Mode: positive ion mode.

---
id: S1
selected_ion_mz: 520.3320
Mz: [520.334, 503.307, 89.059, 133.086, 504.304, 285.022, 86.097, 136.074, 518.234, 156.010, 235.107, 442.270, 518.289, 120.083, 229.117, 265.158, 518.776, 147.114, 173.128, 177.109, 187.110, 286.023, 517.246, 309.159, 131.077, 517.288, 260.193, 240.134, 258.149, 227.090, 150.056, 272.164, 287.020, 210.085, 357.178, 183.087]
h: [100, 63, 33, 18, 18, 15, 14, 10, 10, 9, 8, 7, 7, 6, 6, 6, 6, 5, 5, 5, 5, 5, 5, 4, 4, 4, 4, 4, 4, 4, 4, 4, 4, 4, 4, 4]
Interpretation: Ion formula C22H50NO12+; adduct and structure open. Class: Organooxygen compounds. This scan alone may not settle the call. Eluted at 2.3 min.
Peak assignments: 89.059 C4H9O2+ | 133.086 C6H13O3+ | 183.087 C6H15O6+ | 227.090 C11H15O5+ | 258.149 C16H20NO2+ | 265.158 C19H21O+ | 272.164 C17H22NO2+ | 503.307 C22H47O12+ (NH3 lost) | 504.304 C21H46NO12+ (CH4 lost) | 520.334 C22H50NO12+ (precursor)

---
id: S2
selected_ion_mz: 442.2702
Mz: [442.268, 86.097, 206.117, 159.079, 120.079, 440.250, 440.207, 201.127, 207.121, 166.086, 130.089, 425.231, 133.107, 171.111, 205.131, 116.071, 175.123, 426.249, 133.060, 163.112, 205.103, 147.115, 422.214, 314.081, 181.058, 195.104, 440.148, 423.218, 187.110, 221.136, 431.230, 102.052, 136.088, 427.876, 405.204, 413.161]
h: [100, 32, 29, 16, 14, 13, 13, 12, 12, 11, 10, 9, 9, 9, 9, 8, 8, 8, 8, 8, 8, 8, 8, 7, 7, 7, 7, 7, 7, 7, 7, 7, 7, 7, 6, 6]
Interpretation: C25H36N3O4+; most likely C25H35N3O4 as [M+H]+. No structure assigned. Class: Phenols. This scan alone may not settle the call. Eluted at 2.3 min.
Possible structures for C25H35N3O4 [M+H]+ (probability): NCCCCN(CCCNC(=O)CCc1ccc(O)cc1)C(=O)CCc1ccc(O)cc1 (in silico), p=10% | O=C(CCc1ccc(O)cc1)NCCCCNCCCNC(=O)CCc1ccc(O)cc1 (in silico), p=4% | other, p=86%
Peak assignments: 86.097 C5H12N+ | 116.071 C5H10NO2+ | 133.060 C4H9N2O3+ | 136.088 C7H10N3+ | 163.112 C11H15O+ | 166.086 C9H12NO2+ | 175.123 C11H15N2+ | 201.127 C14H17O+ | 206.117 C12H16NO2+ | 442.268 C25H36N3O4+ (precursor)

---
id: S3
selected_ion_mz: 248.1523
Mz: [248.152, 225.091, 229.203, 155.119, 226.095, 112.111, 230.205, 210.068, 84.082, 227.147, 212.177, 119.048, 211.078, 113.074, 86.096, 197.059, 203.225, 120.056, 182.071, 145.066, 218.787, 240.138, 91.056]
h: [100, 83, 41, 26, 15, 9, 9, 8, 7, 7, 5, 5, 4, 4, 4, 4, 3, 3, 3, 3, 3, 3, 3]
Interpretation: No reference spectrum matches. No formula scored well. By mass alone: 155.119 C8H15N2O+, 112.111 C7H14N+, 84.082 C5H10N+. Eluted at 2.0 min.

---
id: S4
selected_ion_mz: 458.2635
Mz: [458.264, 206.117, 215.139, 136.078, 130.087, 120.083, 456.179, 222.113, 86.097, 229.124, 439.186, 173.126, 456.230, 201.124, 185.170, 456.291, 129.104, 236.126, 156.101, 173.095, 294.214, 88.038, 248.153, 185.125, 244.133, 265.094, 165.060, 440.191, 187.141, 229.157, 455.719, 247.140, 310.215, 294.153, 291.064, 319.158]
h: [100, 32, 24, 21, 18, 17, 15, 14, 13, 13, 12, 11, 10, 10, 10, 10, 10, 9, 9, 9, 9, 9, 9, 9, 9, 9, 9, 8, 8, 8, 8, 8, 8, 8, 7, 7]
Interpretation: C25H36N3O5+; most likely C25H35N3O5 as [M+H]+. No structure assigned. This scan alone may not settle the call. Eluted at 2.1 min.
Possible structures for C25H35N3O5 [M+H]+ (probability): O=C(CCc1ccc(O)c(O)c1)NCCCCNCCCNC(=O)CCc1cccc(O)c1 (in silico), p=13% | O=C(CCc1ccc(O)c(O)c1)NCCCCNCCCNC(=O)CCc1ccc(O)cc1 (in silico), p=3% | other, p=84%
Peak assignments: 86.097 C5H12N+ | 88.038 C3H6NO2+ | 130.087 C6H12NO2+ | 156.101 C8H14NO2+ | 201.124 C9H17N2O3+ | 206.117 C12H16NO2+ | 215.139 C10H19N2O3+ | 222.113 C12H16NO3+ | 229.124 C15H17O2+ | 236.126 C8H18N3O5+ | 244.133 C15H18NO2+ | 458.264 C25H36N3O5+ (precursor)

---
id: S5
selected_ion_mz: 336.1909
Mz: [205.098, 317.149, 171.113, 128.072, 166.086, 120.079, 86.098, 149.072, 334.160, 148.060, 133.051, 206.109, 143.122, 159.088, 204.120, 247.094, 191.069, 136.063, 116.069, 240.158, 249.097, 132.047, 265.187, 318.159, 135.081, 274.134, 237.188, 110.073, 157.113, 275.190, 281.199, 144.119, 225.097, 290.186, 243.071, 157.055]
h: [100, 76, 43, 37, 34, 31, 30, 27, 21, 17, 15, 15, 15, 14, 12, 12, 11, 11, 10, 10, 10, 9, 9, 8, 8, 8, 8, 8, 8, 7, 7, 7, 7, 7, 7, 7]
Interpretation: C17H26N3O4+; most likely C17H25N3O4 as [M+H]+. No structure assigned. This scan alone may not settle the call. Eluted at 2.4 min.
Possible structures for C17H25N3O4 [M+H]+ (probability): Phe-Gly-Leu, CC(C)CC(NC(=O)CNC(=O)C(N)Cc1ccccc1)C(=O)O, p=21% | Gly-Phe-Leu, CC(C)CC(NC(=O)C(Cc1ccccc1)NC(=O)CN)C(=O)O, p=10% | Gly-Phe-Ile, CCC(C)C(NC(=O)C(Cc1ccccc1)NC(=O)CN)C(=O)O, p=4% | Phe-Gly-Ile, CCC(C)C(NC(=O)CNC(=O)C(N)Cc1ccccc1)C(=O)O, p=3% | other, p=62%
Peak assignments: 86.098 C5H12N+ | 116.069 C5H10NO2+ | 120.079 C8H10N+ | 128.072 C6H10NO2+ | 135.081 C9H11O+ | 148.060 C5H10NO4+ (C12H16N2 lost) | 149.072 C8H9N2O+ (C9H17NO3 lost) | 166.086 C9H12NO2+ (C8H14N2O2 lost) | 171.113 C8H15N2O2+ (C9H11NO2 lost) | 191.069 C11H11O3+ (C6H15N3O lost) | 205.098 C11H13N2O2+ (C6H13NO2 lost) | 240.158 C13H22NO3+ (C4H4N2O lost) | 290.186 C16H24N3O2+ (CH2O2 lost)

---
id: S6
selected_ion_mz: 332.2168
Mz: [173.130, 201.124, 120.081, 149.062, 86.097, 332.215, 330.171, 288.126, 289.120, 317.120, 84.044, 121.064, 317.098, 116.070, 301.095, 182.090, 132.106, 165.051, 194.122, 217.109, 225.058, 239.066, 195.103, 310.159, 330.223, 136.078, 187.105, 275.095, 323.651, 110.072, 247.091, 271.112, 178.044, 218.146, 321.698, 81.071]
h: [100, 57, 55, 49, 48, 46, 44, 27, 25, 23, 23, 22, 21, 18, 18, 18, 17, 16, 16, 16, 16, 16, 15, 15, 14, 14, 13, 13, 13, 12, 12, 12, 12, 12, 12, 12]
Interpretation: Ion formula C15H30N3O5+; adduct and structure open. This scan alone may not settle the call. Some main peaks are unassigned, so the spectrum may be mixed. Eluted at 2.2 min.

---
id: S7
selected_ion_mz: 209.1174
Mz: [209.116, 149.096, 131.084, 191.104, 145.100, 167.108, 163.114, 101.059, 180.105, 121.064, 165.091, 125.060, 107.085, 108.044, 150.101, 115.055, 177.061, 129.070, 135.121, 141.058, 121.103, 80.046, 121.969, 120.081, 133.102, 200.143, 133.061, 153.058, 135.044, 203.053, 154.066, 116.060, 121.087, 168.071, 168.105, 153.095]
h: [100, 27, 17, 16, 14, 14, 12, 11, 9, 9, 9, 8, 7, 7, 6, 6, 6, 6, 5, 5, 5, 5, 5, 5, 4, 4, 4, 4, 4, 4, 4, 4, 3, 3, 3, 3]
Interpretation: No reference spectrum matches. No formula scored well. Mass differences fit C2H4O2 to 149.096, CH2O2 + H2O to 145.100. By mass alone: 133.102 C10H13+. Eluted at 2.1 min.

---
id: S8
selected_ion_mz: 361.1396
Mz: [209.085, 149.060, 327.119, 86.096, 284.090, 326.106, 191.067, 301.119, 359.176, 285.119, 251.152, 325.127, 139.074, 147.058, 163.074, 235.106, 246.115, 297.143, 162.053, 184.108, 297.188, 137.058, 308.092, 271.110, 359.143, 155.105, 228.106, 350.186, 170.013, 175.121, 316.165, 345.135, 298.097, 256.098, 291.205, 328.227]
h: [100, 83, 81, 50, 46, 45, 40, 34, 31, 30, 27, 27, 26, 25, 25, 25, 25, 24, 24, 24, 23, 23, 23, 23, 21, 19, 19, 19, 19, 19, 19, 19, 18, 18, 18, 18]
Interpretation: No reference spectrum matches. No formula scored well. Mass differences fit C2H4O2 to 301.119. By mass alone: 86.096 C5H12N+. Commonly read as 86.096 (leucine or isoleucine immonium), though other structures fit. Eluted at 2.4 min.

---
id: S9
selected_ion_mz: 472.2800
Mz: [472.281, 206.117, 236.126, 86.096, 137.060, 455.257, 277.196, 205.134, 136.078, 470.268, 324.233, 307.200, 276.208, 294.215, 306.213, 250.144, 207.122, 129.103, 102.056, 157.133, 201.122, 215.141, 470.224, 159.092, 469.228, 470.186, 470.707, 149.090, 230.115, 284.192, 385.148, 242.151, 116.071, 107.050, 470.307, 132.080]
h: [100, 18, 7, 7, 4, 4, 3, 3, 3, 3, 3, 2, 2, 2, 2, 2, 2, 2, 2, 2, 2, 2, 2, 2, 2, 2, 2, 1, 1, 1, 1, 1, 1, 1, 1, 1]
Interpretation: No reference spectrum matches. Candidate ion formulas, none certain: C26H38N3O5+ 0.69. Under C26H38N3O5+: peaks explained: 455.257 C26H35N2O5+, 324.233 C22H30NO+, 307.200 C17H27N2O3+, 277.196 C21H25+, 276.208 C16H26N3O+, 250.144 C14H20NO3+, 236.126 C13H18NO3+, 215.141 C10H19N2O3+, 206.117 C12H16NO2+, 205.134 C12H17N2O+, 159.092 C10H11N2+, 157.133 C8H17N2O+, 137.060 C8H9O2+, 132.080 C9H10N+, 129.103 C6H13N2O+, 116.071 C5H10NO2+, 107.050 C7H7O+, 102.056 C4H8NO2+, 86.096 C5H12N+. Eluted at 2.3 min.

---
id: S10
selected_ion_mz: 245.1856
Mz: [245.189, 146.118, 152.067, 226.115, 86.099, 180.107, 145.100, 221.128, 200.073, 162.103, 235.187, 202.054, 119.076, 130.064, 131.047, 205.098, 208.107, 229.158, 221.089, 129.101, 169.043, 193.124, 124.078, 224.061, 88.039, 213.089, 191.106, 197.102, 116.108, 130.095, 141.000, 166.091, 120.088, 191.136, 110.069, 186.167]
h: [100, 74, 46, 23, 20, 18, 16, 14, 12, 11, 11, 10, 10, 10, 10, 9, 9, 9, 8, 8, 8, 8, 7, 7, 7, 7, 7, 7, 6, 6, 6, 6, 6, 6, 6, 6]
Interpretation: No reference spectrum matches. No formula scored well. By mass alone: 146.118 C7H16NO2+, 116.108 C6H14NO+, 88.039 C3H6NO2+. Eluted at 2.2 min.

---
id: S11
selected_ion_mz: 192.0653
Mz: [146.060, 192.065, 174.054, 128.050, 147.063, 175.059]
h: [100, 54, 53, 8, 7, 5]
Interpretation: [M+H]+ of C10H9NO3; a weak lead is (2-oxo-2,3-dihydro-1H-indol-3-yl)acetic acid, O=C(O)CC1C(O)=Nc2ccccc21 or something close to it. Class: Indoles and derivatives. Eluted at 2.0 min.
Possible structures for C10H9NO3 [M+H]+ (probability): (2-oxo-2,3-dihydro-1H-indol-3-yl)acetic acid, O=C(O)CC1C(O)=Nc2ccccc21, p=39% | 4-hydroxy-1,2-dihydroquinoline-2-carboxylic acid, O=C(O)C1C=C(O)c2ccccc2N1, p=3% | other, p=58%
Peak assignments: 128.050 C9H6N+ (CH2O2 + H2O lost) | 146.060 C9H8NO+ (CH2O2 lost) | 174.054 C10H8NO2+ (H2O lost) | 192.065 C10H10NO3+ (precursor)

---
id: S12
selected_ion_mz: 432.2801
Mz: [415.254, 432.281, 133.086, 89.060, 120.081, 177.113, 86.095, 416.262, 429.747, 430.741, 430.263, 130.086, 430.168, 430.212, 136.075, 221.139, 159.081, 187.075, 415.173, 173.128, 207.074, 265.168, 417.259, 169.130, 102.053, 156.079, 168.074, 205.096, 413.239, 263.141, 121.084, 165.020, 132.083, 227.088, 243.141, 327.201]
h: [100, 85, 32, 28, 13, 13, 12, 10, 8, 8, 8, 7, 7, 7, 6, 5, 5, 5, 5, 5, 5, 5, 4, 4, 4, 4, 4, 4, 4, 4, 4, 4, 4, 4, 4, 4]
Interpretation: Likely Nonaethylene glycol, OCCOCCOCCOCCOCCOCCOCCOCCOCCO (C18H38O10, [M+NH4]+). Class: Organooxygen compounds. Eluted at 2.1 min.
Possible structures for C18H38O10 [M+NH4]+ (probability): Nonaethylene glycol, OCCOCCOCCOCCOCCOCCOCCOCCOCCO, p=80% | other, p=20%
Peak assignments: 89.060 C4H9O2+ | 133.086 C6H13O3+ | 159.081 C11H11O+ | 177.113 C8H17O4+ | 187.075 C12H11O2+ | 221.139 C10H21O5+ | 415.254 C18H39O10+ (NH3 lost) | 432.281 C18H42NO10+ (precursor)

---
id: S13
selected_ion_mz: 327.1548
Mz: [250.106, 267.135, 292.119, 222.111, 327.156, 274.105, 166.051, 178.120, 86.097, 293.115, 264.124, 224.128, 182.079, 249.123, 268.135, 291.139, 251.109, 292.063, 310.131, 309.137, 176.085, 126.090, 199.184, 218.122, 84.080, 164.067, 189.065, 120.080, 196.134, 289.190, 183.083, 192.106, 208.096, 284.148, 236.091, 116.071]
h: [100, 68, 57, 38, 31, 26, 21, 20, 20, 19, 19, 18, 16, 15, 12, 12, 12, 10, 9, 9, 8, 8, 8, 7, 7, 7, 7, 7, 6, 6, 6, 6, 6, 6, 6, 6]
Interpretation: Best ion formula, uncertain: C15H23N2O6+. Eluted at 2.3 min.
Peak assignments: 84.080 C5H10N+ | 86.097 C5H12N+ | 116.071 C5H10NO2+ | 120.080 C8H10N+ | 166.051 C8H8NO3+ (C7H15NO3 lost) | 196.134 C11H18NO2+ (C4H5NO4 lost) | 208.096 C11H14NO3+ (C4H9NO3 lost) | 222.111 C12H16NO3+ (C3H7NO3 lost) | 224.128 C12H18NO3+ (C3H5NO3 lost) | 236.091 C12H14NO4+ (C3H9NO2 lost) | 249.123 C13H17N2O3+ (C2H6O3 lost) | 250.106 C13H16NO4+ (C2H7NO2 lost) | 264.124 C14H18NO4+ (CH5NO2 lost) | 267.135 C13H19N2O4+ (C2H4O2 lost) | 284.148 C14H22NO5+ (HNCO lost) | 292.119 C15H18NO5+ (H2O + NH3 lost) | 293.115 C14H17N2O5+ (CH6O lost) | 310.131 C15H20NO6+ (NH3 lost) | 327.156 C15H23N2O6+ (precursor)

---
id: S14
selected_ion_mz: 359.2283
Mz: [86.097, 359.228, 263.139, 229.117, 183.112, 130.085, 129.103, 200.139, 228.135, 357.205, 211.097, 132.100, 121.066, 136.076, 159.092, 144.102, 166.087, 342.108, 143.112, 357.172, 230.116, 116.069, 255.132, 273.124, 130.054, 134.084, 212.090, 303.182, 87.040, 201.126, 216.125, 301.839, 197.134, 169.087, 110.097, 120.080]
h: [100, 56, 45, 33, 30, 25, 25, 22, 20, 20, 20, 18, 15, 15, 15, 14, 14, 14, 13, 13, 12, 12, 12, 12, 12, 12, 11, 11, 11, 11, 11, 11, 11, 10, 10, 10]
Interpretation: Best ion formula, uncertain: C16H31N4O5+. Eluted at 2.2 min.
Possible structures for C16H30N4O5 [M+H]+ (probability): Ile-Asn-Leu, CCC(C)C(N)C(=O)NC(CC(N)=O)C(=O)NC(CC(C)C)C(=O)O, p=15% | Leu-Asn-Ile, CCC(C)C(NC(=O)C(CC(N)=O)NC(=O)C(N)CC(C)C)C(=O)O, p=12% | Ile-Asn-Ile, CCC(C)C(N)C(=O)NC(CC(N)=O)C(=O)NC(C(=O)O)C(C)CC, p=12% | Leu-Asn-Leu, CC(C)CC(N)C(=O)NC(CC(N)=O)C(=O)NC(CC(C)C)C(=O)O, p=11% | other, p=50%
Peak assignments: 86.097 C5H12N+ | 110.097 C7H12N+ | 120.080 C8H10N+ | 121.066 C8H9O+ | 129.103 C6H13N2O+ | 136.076 C8H10NO+ | 144.102 C7H14NO2+ | 159.092 C10H11N2+ | 166.087 C9H12NO2+ (C7H19N3O3 lost) | 169.087 C9H13O3+ (C7H18N4O2 lost) | 183.112 C9H15N2O2+ (C7H16N2O3 lost) | 200.139 C9H18N3O2+ (C7H13NO3 lost) | 201.126 C14H17O+ (C2H14N4O4 lost) | 211.097 C11H15O4+ (C5H16N4O lost) | 228.135 C10H18N3O3+ (C6H13NO2 lost) | 229.117 C10H17N2O4+ (C6H14N2O lost) | 255.132 C12H19N2O4+ (C4H12N2O lost) | 263.139 C14H19N2O3+ (C2H12N2O2 lost) | 359.228 C16H31N4O5+ (precursor)

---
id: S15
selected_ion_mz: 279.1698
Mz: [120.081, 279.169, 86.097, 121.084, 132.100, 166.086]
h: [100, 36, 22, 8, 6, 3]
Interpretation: [M+H]+ of C15H22N2O3; a weak lead is H-Phe-Leu-OH, CC(C)CC(NC(=O)C(N)Cc1ccccc1)C(=O)O or something close to it. Class: Carboxylic acids and derivatives. Eluted at 2.2 min.
Peak assignments: 86.097 C5H12N+ (C10H11NO3 lost) | 120.081 C8H10N+ (C7H13NO3 lost) | 279.169 C15H23N2O3+ (precursor)

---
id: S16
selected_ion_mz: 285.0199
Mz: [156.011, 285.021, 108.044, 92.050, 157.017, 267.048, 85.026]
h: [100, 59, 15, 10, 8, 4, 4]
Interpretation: [M+H]+ of C10H9ClN4O2S; best candidate, uncertain: Sulfachloropyridazine, Nc1ccc(S(=O)(=O)Nc2ccc(Cl)nn2)cc1. Class: Benzene and substituted derivatives. Eluted at 2.4 min.
Possible structures for C10H9ClN4O2S [M+H]+ (probability): Sulfachloropyridazine, Nc1ccc(S(=O)(=O)Nc2ccc(Cl)nn2)cc1, p=58% | Sulfaclozine, Nc1ccc(S(=O)(=O)Nc2cncc(Cl)n2)cc1, p=4% | other, p=38%
Peak assignments: 92.050 C6H6N+ (C4H4ClN3O2S lost) | 108.044 C6H6NO+ (C4H4ClN3OS lost) | 156.011 C6H6NO2S+ (C4H4ClN3 lost) | 285.021 C10H10ClN4O2S+ (precursor)

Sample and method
Species: Mus musculus
Instrument: Bruker impact HD (Q-TOF)
Time: embryonic day 17.5
Material: cecum
Study: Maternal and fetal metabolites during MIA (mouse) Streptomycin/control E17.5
